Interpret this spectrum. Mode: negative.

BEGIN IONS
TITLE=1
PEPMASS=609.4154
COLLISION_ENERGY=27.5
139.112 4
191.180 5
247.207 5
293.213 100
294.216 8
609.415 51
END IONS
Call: Ion formula probably C38H57O6-. Confidence 0.66.

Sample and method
Source given for the study: Ormosia hosiei
Instrument: Q Exactive
Dataset: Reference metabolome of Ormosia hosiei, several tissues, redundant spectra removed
